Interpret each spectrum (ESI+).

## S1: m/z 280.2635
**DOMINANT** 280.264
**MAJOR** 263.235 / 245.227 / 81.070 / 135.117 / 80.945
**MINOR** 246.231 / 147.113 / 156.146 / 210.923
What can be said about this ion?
The ion is C18H34NO+. Eluted at 9.8 min.

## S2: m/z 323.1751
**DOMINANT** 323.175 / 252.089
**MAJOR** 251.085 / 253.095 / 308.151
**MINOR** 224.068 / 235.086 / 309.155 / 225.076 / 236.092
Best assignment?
C20H23N2O2+; most likely C20H22N2O2 as [M+H]+. No structure assigned. A better scan would help confirm this. Estimated probability 0.76. Eluted at 9.8 min.
Candidates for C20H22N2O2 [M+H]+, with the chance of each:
  1-(methylamino)-4-(pentylamino)anthracene-9,10-dione, CCCCCNc1ccc(NC)c2c1C(=O)c1ccccc1C2=O (27%)
  something else (73%)
Peak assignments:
  323.175 = C20H23N2O2+ precursor
  235.086 = C15H11N2O+ (loss of C5H12O)

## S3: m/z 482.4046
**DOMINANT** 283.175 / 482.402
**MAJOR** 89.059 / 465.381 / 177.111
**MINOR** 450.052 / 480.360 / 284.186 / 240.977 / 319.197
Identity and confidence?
Tentative composition C25H56NO7+. The call may need more than this one scan. Estimated probability 0.59. Eluted at 9.9 min.
Candidates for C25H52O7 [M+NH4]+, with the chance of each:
  CCCCCCCCCCCCCOCCOCCOCCOCCOCCOCCO (15%)
  CCCCCCCCCCCC(C)OCCOCCOCCOCCOCCOCCO (in silico) (3%)
  something else (82%)
Peak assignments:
  482.402 = C25H56NO7+ precursor
  465.381 = C25H53O7+ (loss of NH3)
  283.175 = C12H27O7+ (loss of C13H29N)

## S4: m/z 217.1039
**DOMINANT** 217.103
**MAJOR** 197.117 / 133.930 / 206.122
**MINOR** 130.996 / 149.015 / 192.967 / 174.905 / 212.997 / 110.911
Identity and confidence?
No confident formula. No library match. Eluted at 9.9 min.

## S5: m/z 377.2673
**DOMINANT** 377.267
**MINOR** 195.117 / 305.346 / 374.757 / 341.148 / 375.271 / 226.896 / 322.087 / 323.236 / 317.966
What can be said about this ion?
The ion is C21H38NaO4+. Another ion of the same compound would help confirm this. Eluted at 9.9 min.

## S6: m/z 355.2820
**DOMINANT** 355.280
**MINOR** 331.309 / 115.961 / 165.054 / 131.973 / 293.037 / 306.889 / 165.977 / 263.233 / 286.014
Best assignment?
Tentative composition C21H39O4+. A better scan would help confirm this. Eluted at 9.9 min.

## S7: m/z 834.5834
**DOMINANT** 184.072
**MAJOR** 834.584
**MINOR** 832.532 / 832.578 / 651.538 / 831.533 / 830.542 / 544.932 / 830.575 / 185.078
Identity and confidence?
Tentative composition C44H85NO11P+. Estimated probability 0.60. Eluted at 10.0 min.
Peak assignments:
  834.584 = C44H85NO11P+ precursor
  184.072 = C5H15NO4P+

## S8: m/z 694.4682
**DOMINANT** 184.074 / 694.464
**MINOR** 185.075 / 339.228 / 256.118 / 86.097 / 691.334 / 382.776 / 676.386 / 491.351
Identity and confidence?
Probably PC 27:1;O2, C35H68NO10P, as [M+H]+. A better scan would help confirm this. Estimated probability 0.77. Eluted at 10.0 min.
Peak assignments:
  694.464 = C35H69NO10P+ precursor
  491.351 = C26H52O6P+
  339.228 = C16H36O5P+
  256.118 = C12H18NO5+
  184.074 = C5H15NO4P+
  86.097 = C5H12N+

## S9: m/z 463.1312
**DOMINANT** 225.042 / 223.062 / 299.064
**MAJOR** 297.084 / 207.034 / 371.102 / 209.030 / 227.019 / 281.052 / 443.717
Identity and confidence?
No confident formula. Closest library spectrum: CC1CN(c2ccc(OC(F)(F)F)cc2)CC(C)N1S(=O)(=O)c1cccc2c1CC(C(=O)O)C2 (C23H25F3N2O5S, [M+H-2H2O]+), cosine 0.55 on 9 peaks; too weak to name it. Eluted at 10.1 min.

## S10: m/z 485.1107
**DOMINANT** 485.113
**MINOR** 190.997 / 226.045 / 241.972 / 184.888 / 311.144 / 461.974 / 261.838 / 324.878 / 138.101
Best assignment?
Tentative composition C23H21F3N2NaO3S+. Another ion of the same compound would help confirm this. Estimated probability 0.71. Eluted at 10.1 min.

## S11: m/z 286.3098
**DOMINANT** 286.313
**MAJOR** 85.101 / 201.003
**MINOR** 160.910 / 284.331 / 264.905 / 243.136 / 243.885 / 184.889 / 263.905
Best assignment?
No confident formula. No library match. Eluted at 10.1 min.

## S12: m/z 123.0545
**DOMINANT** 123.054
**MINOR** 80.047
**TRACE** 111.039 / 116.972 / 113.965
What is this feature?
Tentative composition C6H7N2O+. Eluted at 10.2 min.

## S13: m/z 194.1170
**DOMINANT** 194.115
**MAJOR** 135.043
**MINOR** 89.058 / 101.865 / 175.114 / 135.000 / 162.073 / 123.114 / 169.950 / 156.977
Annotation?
Losses from the precursor: C3H9N to 135.043. No confident formula. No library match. Eluted at 10.2 min.

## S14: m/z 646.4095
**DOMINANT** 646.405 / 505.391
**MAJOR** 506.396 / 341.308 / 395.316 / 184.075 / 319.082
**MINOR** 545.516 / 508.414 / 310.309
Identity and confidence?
Tentative composition C33H61NO9P+. A better scan would help confirm this. Estimated probability 0.90. Eluted at 10.3 min.
Peak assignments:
  646.405 = C33H61NO9P+ precursor
  505.391 = C31H53O5+ (loss of C2H8NO4P)
  395.316 = C24H43O4+
  310.309 = C20H40NO+
  184.075 = C12H10NO+

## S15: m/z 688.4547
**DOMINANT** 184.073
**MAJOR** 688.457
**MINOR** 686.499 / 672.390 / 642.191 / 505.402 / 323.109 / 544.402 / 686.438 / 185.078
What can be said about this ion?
Probably PS 30:1, C36H68NO10P, as [M+H-H2O]+. Estimated probability 0.75. Eluted at 10.3 min.
Peak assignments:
  688.457 = C36H67NO9P+ precursor
  544.402 = C33H54NO5+ (loss of C3H13O4P)
  184.073 = C5H15NO4P+

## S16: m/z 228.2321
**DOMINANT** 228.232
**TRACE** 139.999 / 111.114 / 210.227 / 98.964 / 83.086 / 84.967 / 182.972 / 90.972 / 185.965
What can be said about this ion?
Tentative composition C14H30NO+. The call may need more than this one scan. Eluted at 10.3 min.

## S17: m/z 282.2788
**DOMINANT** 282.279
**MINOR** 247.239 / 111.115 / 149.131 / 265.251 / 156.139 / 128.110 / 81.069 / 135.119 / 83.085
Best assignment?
The ion is C18H36NO+. Eluted at 10.4 min.

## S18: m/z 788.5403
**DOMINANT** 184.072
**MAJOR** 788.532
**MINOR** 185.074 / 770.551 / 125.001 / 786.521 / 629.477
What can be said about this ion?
A weak lead: PC 34:3;O2, C42H78NO10P, [M+H]+. Estimated probability 0.58. Eluted at 10.5 min.
Peak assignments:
  184.072 = C5H15NO4P+
  125.001 = C2H6O4P+

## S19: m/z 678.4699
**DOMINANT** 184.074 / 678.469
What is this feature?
Tentative composition C35H69NO9P+. Estimated probability 0.59. Eluted at 10.5 min.
Peak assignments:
  678.469 = C35H69NO9P+ precursor
  184.074 = C5H15NO4P+

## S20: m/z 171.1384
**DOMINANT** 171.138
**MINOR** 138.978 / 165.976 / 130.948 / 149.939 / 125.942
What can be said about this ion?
Tentative composition C10H19O2+. Eluted at 10.6 min.

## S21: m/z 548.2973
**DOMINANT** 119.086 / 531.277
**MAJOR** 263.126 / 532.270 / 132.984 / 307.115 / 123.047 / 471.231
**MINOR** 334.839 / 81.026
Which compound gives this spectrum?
Tentative composition C33H42NO6+. A better scan would help confirm this. Eluted at 10.6 min.

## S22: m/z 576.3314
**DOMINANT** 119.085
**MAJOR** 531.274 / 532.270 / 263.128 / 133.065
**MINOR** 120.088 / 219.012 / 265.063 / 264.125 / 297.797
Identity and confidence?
Losses from the precursor: C2H7N to 531.274. No confident formula. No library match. Eluted at 10.6 min.

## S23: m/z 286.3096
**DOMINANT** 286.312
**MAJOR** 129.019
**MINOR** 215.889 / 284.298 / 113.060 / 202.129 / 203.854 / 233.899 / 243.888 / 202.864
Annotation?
Tentative composition C18H40NO+. A better scan would help confirm this. Eluted at 10.7 min.

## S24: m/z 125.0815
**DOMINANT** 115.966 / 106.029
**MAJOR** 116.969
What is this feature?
Likely inorganic or metal-containing ion. A better scan would help confirm this. Estimated probability 0.57. Eluted at 10.8 min.

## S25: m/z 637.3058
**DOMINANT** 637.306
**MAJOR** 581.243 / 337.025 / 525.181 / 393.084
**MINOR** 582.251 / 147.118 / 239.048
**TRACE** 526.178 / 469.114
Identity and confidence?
Tentative composition C33H51O8P2+. Estimated probability 0.58. Eluted at 10.8 min.
Candidates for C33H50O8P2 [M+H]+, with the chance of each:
  CC(C)(C)c1ccc(OP2(=O)OCC3(CO2)COP(=O)(Oc2ccc(C(C)(C)C)cc2C(C)(C)C)OC3)c(C(C)(C)C)c1 (28%)
  something else (72%)
Peak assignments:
  637.306 = C33H51O8P2+ precursor
  581.243 = C29H43O8P2+ (loss of C4H8)
  525.181 = C25H35O8P2+ (loss of C8H16)
  469.114 = C21H27O8P2+ (loss of C12H24)
  393.084 = C15H23O8P2+

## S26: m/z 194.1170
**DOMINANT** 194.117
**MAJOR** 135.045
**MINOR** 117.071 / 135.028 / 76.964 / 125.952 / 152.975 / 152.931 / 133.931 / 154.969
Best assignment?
Tentative composition C11H16NO2+. Eluted at 10.8 min.

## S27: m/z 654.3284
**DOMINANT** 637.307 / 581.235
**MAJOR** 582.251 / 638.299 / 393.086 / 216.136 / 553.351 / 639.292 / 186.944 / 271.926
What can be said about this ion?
Tentative composition C37H44N5O6+. Eluted at 10.8 min.

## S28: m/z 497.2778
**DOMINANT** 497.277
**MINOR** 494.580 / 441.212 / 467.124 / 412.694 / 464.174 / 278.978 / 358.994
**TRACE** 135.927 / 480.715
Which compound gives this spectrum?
The ion is C28H43NaO4P+. Another ion of the same compound would help confirm this. Eluted at 10.9 min.

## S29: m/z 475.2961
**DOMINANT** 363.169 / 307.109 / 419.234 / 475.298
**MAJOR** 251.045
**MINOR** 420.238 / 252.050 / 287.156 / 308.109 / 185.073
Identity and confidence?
C28H44O4P+; most likely C28H43O4P as [M+H]+. No structure assigned. Estimated probability 0.80. Eluted at 10.9 min.
Candidates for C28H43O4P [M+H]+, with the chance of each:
  CC(C)(C)CC(C)(C)c1ccc(OP(=O)(O)Oc2ccc(C(C)(C)CC(C)(C)C)cc2)cc1 (10%)
  bis(2,4-ditert-butylphenyl) hydrogen phosphate, CC(C)(C)c1ccc(OP(=O)(O)Oc2ccc(C(C)(C)C)cc2C(C)(C)C)c(C(C)(C)C)c1 (6%)
  something else (84%)
Peak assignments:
  475.298 = C28H44O4P+ precursor
  419.234 = C24H36O4P+ (loss of C4H8)
  363.169 = C20H28O4P+ (loss of C8H16)
  307.109 = C16H20O4P+ (loss of C12H24)
  251.045 = C12H12O4P+

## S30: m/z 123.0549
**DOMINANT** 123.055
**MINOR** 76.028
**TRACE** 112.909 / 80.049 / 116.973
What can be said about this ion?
Tentative composition C6H7N2O+. Eluted at 10.9 min.

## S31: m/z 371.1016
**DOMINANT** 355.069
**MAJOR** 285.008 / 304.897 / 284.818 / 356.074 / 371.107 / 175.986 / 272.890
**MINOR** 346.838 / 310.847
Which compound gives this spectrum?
Likely siloxane background ion. A better scan would help confirm this. Estimated probability 0.93. Eluted at 11.0 min.

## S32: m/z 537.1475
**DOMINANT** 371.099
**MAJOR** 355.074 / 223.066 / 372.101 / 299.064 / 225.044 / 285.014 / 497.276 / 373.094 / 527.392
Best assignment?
Likely siloxane background ion. Estimated probability 0.95. Eluted at 11.0 min.

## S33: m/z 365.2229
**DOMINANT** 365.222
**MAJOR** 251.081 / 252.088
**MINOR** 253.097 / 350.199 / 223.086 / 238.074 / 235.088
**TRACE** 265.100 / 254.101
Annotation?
[M+H]+ of C23H28N2O2; a weak lead is 1-(methylamino)-4-(octylamino)anthracene-9,10-dione, CCCCCCCCNc1ccc(NC)c2c1C(=O)c1ccccc1C2=O or something close to it. Estimated probability 0.52. Eluted at 11.0 min.
Candidates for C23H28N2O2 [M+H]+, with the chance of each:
  1-(methylamino)-4-(octylamino)anthracene-9,10-dione, CCCCCCCCNc1ccc(NC)c2c1C(=O)c1ccccc1C2=O (25%)
  1-(2-ethylhexylamino)-4-(methylamino)anthracene-9,10-dione, CCCCC(CC)CNc1ccc(NC)c2c1C(=O)c1ccccc1C2=O (20%)
  something else (55%)
Peak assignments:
  365.222 = C23H29N2O2+ precursor
  253.097 = C15H13N2O2+ (loss of C8H16)
  251.081 = C15H11N2O2+ (loss of C8H18)
  235.088 = C15H11N2O+ (loss of C8H18O)
  223.086 = C14H11N2O+ (loss of C9H18O)

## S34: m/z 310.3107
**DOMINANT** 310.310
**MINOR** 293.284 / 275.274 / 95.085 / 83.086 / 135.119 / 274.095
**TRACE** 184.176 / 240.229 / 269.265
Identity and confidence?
Tentative composition C20H40NO+. Eluted at 11.1 min.

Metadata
MS platform: maXis
Preparation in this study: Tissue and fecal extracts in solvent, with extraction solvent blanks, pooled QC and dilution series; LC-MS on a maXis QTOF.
Run type: pooled QC
Study: CalTech murine model autism study
